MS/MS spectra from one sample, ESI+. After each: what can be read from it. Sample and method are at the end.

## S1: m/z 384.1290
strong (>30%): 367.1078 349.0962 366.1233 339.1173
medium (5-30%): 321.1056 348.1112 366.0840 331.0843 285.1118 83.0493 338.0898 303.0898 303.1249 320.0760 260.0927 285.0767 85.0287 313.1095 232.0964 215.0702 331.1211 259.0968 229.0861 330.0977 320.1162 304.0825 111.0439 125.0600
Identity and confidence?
Best ion formula, uncertain: C17H22NO9+. This ion alone may not settle the call. Eluted at 1.2 min.

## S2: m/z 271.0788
strong (>30%): 271.0788 [C10H16NaO7+ precursor]
medium (5-30%): 235.1329 153.0911 [C9H13O2+ (CH3NaO5 lost)] 107.0857 [C8H11+ (C2H5NaO7 lost)] 189.1273 217.1225
weak (<5%): 135.0804 [C9H11O+ (CH5NaO6 lost)] 123.1168 95.0855 [C7H11+ (C3H5NaO7 lost)] 93.0701 [C7H9+ (C3H7NaO7 lost)] 111.0804 [C7H11O+ (C3H5NaO6 lost)] 225.1027 121.1012 139.0753 [C8H11O2+ (C2H5NaO5 lost)] 169.1228 133.1012 179.1070 210.0788 123.0806 [C8H11O+ (C2H5NaO6 lost)] 109.1011 [C8H13+ (C2H3NaO7 lost)] 137.0965 253.1422 149.1329 147.1170 81.0701 [C6H9+ (C4H7NaO7 lost)] 125.0962 [C8H13O+ (C2H3NaO6 lost)] 193.1227 151.1118
Annotation?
Ion C10H16NaO7+, likely [M+Na]+ of C10H16O7; structure open. Class: Carboxylic acids and derivatives. This ion alone may not settle the call. Eluted at 4.6 min.

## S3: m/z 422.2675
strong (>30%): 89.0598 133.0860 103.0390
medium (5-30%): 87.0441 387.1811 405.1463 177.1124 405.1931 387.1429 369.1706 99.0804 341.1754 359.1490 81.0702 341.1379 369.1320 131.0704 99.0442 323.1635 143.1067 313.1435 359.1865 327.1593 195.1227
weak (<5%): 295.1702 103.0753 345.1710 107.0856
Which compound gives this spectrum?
Fragments with one fitting formula: 143.1067 C8H15O2+, 133.0860 C6H13O3+, 131.0704 C6H11O3+, 103.0390 C4H7O3+, 99.0804 C6H11O+, 99.0442 C5H7O2+, 89.0598 C4H9O2+, 87.0441 C4H7O2+, 81.0702 C6H9+. Often a marker: 133.0860 (polyethylene glycol unit), 89.0598 (polyethylene glycol unit); isomers are possible. Eluted at 6.2 min.

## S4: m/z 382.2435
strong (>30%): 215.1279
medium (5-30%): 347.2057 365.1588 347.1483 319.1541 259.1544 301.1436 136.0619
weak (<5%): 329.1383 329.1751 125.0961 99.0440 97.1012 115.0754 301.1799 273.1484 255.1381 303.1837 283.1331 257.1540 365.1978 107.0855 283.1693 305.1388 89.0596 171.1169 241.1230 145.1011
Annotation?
Ion C17H36NO8+, likely [M+NH4]+ of C17H32O8; structure open. Some main peaks are unassigned, so the spectrum may be mixed. Eluted at 6.3 min.

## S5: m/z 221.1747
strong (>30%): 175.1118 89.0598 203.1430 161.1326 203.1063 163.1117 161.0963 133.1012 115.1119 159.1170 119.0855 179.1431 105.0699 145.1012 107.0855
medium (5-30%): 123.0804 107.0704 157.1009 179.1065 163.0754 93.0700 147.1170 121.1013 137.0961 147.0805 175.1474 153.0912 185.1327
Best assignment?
Ion C11H25O4+, likely [M+H]+ of C11H24O4; structure open. Eluted at 6.4 min.

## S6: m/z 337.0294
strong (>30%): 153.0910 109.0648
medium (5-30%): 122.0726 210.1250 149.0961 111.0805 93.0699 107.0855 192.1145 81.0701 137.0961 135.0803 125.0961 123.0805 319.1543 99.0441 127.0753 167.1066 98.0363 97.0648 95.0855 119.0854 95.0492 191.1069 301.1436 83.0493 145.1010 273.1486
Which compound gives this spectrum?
Fragments with one fitting formula: 135.0803 C9H11O+, 127.0753 C7H11O2+, 125.0961 C8H13O+, 123.0805 C8H11O+, 119.0854 C9H11+, 111.0805 C7H11O+, 109.0648 C7H9O+, 107.0855 C8H11+, 99.0441 C5H7O2+, 97.0648 C6H9O+, 95.0855 C7H11+, 95.0492 C6H7O+, 93.0699 C7H9+, 83.0493 C5H7O+, 81.0701 C6H9+. Tentative formulas, best first: C16H14ClO4S+ 0.08. Eluted at 6.8 min.

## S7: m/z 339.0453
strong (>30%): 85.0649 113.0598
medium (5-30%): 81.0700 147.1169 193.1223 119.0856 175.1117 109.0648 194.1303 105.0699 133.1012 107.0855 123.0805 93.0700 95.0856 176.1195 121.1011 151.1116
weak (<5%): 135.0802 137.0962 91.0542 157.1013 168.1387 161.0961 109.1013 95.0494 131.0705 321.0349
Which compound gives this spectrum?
Fragments with one fitting formula: 133.1012 C10H13+, 123.0805 C8H11O+, 121.1011 C9H13+, 119.0856 C9H11+, 113.0598 C6H9O2+, 109.0648 C7H9O+, 107.0855 C8H11+, 105.0699 C8H9+, 95.0856 C7H11+, 93.0700 C7H9+, 85.0649 C5H9O+, 81.0700 C6H9+. Tentative formulas, best first: C13H16BrN4O2+ 0.32; C16H16ClO4S+ 0.14. Eluted at 8.3 min.

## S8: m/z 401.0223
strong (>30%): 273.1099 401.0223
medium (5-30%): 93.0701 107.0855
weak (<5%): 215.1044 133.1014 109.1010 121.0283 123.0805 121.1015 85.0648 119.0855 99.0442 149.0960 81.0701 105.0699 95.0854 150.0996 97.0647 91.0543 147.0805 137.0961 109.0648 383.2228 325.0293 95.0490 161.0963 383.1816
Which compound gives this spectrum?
Fragments with one fitting formula: 107.0855 C8H11+, 93.0701 C7H9+. Eluted at 8.7 min.

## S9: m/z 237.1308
strong (>30%): 99.0441 237.1304 [C14H21OS+ precursor] 177.0734 [C11H13S+ (C3H8O lost)]
medium (5-30%): 191.0891 [C12H15S+ (C2H6O lost)] 163.0577 [C10H11S+ (C4H10O lost)] 149.0421 [C9H9S+ (C5H12O lost)] 186.1404 [C14H18+•] 151.1119 [C10H15O+ (C4H6S lost)] 219.1743 107.0856 [C8H11+ (C6H10OS lost)] 121.1012 [C9H13+ (C5H8OS lost)] 133.1012 [C10H13+ (C4H8OS lost)] 93.0699 [C7H9+ (C7H12OS lost)] 147.1169 [C11H15+ (C3H6OS lost)] 127.1118 [C8H15O+ (C6H6S lost)] 81.0701 [C6H9+ (C8H12OS lost)] 119.0856 [C9H11+ (C5H10OS lost)] 109.0650 [C7H9O+ (C7H12S lost)] 145.1013 [C11H13+ (C3H8OS lost)] 95.0856 [C7H11+ (C7H10OS lost)] 219.1197 [C14H19S+ (H2O lost)] 159.1169 [C12H15+ (C2H6OS lost)] 109.1012 [C8H13+ (C6H8OS lost)] 85.0650 [C5H9O+ (C9H12S lost)] 161.1326 [C12H17+ (C2H4OS lost)] 201.1641 219.1383 105.0699 [C8H9+ (C6H12OS lost)]
Best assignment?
Composition C14H21OS+; not identified further. Eluted at 9.0 min.

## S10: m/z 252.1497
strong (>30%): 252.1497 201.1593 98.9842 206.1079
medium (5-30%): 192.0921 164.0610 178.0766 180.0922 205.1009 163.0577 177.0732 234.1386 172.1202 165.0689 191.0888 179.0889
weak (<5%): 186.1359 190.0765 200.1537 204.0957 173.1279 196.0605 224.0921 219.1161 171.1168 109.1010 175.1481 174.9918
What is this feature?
Best ion formula, uncertain: C16H18N3+. This ion alone may not settle the call. Eluted at 9.4 min.

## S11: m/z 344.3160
strong (>30%): 308.2950 [C20H38NO+ (2 H2O lost)] 309.2066 281.2111 291.1957 95.0855 [C7H11+]
medium (5-30%): 109.1013 [C8H13+] 137.0961 [C9H13O+] 93.0699 [C7H9+] 225.1482 81.0701 [C6H9+] 278.2841 [C19H36N+ (CH6O3 lost)] 99.0441 [C5H7O2+] 119.0855 [C9H11+] 107.0856 [C8H11+] 155.1065 [C9H15O2+ (C11H27NO lost)] 123.1170 [C9H15+] 326.2838 121.1013 [C9H13+] 249.1849 133.1012 [C10H13+] 165.0913 306.2783 79.0545 [C6H7+] 277.1796 85.0649 [C5H9O+] 125.0962 [C8H13O+] 83.0493 [C5H7O+] 83.0856 [C6H11+]
Annotation?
Best ion formula, uncertain: C20H42NO3+. Eluted at 9.6 min.

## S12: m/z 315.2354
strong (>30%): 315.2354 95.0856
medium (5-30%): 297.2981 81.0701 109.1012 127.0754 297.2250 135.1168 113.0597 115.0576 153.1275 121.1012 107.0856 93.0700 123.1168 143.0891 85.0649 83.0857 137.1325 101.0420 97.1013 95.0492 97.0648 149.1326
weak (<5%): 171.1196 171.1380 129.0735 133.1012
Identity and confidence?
Losses from the precursor: H2O to 297.2250. Fragments with one fitting formula: 171.1380 C10H19O2+, 153.1275 C10H17O+, 137.1325 C10H17+, 127.0754 C7H11O2+, 123.1168 C9H15+, 113.0597 C6H9O2+, 109.1012 C8H13+, 107.0856 C8H11+, 97.1013 C7H13+, 97.0648 C6H9O+, 95.0856 C7H11+, 95.0492 C6H7O+, 93.0700 C7H9+, 85.0649 C5H9O+, 83.0857 C6H11+, 81.0701 C6H9+. Eluted at 9.8 min.

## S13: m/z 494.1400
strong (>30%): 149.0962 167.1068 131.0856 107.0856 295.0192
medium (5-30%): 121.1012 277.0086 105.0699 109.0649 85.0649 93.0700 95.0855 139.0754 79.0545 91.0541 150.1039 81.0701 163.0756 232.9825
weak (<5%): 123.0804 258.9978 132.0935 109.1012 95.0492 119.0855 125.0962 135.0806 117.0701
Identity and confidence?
Fragments with one fitting formula: 167.1068 C10H15O2+, 149.0962 C10H13O+, 139.0754 C8H11O2+, 131.0856 C10H11+, 121.1012 C9H13+, 109.0649 C7H9O+, 107.0856 C8H11+, 105.0699 C8H9+, 95.0855 C7H11+, 93.0700 C7H9+, 91.0541 C7H7+, 85.0649 C5H9O+, 81.0701 C6H9+, 79.0545 C6H7+. Tentative formulas, best first: C21H24N3O11+ 0.41. Eluted at 10.5 min.

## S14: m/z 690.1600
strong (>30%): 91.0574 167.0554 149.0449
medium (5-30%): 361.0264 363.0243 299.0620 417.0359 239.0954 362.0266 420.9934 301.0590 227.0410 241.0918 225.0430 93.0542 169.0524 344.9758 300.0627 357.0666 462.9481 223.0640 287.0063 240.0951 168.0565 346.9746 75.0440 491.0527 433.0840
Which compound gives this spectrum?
Likely siloxane background ion. This scan alone may not settle the call. Eluted at 12.2 min.

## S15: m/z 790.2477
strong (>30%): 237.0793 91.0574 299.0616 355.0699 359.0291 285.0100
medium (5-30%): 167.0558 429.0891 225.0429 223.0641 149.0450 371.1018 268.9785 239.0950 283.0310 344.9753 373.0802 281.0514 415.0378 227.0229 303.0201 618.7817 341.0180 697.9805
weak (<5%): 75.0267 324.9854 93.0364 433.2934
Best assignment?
Likely siloxane background ion. Eluted at 13.0 min.

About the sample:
Source given for the study: environmental samples
Acquired on: Q Exactive
Study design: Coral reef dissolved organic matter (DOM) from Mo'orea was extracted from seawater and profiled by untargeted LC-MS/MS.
Method: Q Exactive LC-MS/MS, PPL extract
Setting: coral reef, Mo'orea
Material: seawater DOM (PPL extract)
Title: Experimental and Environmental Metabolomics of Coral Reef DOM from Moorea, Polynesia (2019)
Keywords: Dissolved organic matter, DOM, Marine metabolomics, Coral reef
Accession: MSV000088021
